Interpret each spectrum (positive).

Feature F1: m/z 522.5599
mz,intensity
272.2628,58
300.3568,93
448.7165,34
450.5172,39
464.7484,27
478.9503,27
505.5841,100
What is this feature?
Likely inorganic or metal-containing ion. Observed at 67.7 min.

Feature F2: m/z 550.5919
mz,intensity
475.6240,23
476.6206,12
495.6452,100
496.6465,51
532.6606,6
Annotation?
Tentative composition C37H76NO+. A better scan would help confirm this. Observed at 68.1 min.

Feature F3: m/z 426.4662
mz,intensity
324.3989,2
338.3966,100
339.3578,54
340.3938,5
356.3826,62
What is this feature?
Composition C28H60NO+; not identified further. A better scan would help confirm this. Some main peaks are unassigned, so the spectrum may be mixed. Observed at 68.2 min.

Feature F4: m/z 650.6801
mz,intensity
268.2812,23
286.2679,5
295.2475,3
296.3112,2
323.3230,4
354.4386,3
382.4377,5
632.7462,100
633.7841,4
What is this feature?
Composition C43H88NO2+; not identified further. A better scan would help confirm this. Some main peaks are unassigned, so the spectrum may be mixed. Observed at 67.8 min.

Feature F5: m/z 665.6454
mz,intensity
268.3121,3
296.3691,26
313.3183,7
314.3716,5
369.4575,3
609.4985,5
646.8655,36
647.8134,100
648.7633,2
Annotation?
Tentative composition C43H85O4+. A better scan would help confirm this. Some main peaks are unassigned, so the spectrum may be mixed. Observed at 68.2 min.

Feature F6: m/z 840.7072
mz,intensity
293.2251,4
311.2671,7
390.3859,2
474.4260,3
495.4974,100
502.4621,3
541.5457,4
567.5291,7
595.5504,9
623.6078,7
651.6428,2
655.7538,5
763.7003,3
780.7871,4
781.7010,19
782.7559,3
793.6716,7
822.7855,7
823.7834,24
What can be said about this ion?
Tentative composition C53H94NO6+. Observed at 68.3 min.

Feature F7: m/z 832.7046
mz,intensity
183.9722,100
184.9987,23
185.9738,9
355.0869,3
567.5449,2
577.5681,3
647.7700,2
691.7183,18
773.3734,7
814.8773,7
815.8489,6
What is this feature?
Tentative composition C48H97NO7P+. What was isolated is the M+2 isotope of that ion. Observed at 68.4 min.

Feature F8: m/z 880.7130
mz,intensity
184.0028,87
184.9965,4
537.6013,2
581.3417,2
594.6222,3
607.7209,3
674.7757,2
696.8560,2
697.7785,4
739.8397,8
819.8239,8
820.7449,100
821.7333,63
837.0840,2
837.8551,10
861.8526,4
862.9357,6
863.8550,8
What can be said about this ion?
Tentative composition C50H100NNaO7P+. This ion alone may not settle the call. Some main peaks are unassigned, so the spectrum may be mixed. Observed at 67.6 min.

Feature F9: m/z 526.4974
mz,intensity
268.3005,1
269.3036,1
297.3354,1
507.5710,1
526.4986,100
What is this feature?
Likely inorganic or metal-containing ion. A better scan would help confirm this. Observed at 67.9 min.

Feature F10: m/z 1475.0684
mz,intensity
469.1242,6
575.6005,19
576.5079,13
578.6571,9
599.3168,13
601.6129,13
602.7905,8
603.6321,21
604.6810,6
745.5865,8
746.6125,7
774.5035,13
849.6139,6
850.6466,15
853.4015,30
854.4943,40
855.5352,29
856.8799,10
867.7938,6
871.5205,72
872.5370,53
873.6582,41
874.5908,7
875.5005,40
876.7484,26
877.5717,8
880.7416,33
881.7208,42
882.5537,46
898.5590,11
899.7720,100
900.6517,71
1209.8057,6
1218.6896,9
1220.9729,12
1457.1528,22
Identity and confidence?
Tentative composition C81H154NO17P2+. A better scan would help confirm this. Some main peaks are unassigned, so the spectrum may be mixed. Observed at 67.8 min.

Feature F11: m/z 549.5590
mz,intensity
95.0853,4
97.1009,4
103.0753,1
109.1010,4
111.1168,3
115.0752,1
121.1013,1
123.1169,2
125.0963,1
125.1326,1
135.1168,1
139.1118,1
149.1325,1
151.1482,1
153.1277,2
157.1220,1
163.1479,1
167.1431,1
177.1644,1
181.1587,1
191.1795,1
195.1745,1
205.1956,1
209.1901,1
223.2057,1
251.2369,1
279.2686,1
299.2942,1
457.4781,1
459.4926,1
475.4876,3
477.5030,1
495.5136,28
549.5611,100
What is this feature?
Tentative composition C37H73O2+. Observed at 68.2 min.

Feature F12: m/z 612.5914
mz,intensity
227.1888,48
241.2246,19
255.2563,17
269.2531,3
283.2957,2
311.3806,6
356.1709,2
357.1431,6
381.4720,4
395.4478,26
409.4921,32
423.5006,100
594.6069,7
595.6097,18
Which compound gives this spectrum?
Tentative composition C38H78NO4+. Observed at 67.9 min.

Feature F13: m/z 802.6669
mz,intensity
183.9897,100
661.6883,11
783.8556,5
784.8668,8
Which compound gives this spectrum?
Tentative composition C46H93NO7P+. A better scan would help confirm this. Some main peaks are unassigned, so the spectrum may be mixed. Observed at 67.8 min.

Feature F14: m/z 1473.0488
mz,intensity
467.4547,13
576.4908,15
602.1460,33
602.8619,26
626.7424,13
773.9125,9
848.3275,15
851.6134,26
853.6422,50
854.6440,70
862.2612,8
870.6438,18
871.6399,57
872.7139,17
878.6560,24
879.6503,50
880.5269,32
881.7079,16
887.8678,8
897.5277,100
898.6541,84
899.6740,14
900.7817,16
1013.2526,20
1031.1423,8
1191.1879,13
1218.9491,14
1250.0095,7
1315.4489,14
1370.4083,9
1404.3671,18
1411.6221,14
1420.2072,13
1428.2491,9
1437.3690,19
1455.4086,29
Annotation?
Tentative composition C81H152NO17P2+. A better scan would help confirm this. Some main peaks are unassigned, so the spectrum may be mixed. Observed at 68.1 min.

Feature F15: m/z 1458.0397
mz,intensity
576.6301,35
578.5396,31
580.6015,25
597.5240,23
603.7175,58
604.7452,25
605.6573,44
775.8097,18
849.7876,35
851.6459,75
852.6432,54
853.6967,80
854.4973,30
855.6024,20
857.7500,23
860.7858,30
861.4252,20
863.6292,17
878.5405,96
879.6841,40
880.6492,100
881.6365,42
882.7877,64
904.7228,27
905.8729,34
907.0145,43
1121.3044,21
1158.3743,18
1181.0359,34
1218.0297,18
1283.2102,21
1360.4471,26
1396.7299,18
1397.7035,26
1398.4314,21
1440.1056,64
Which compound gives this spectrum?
Tentative composition C81H151O17P2+. This ion alone may not settle the call. Some main peaks are unassigned, so the spectrum may be mixed. Observed at 67.8 min.

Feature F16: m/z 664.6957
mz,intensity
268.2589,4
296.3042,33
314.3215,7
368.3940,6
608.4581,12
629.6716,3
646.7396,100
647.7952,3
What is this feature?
Composition C44H90NO2+; not identified further. A better scan would help confirm this. Some main peaks are unassigned, so the spectrum may be mixed. Observed at 68.2 min.

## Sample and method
Source: Homo sapiens
Instrument: LTQ Orbitrap Velos
Material: Calu-3 2B4 cells
Method: lipidomics, positive mode
Treatment: MERS-CoV delta35 mutant infection
Time: 12 hours
Project: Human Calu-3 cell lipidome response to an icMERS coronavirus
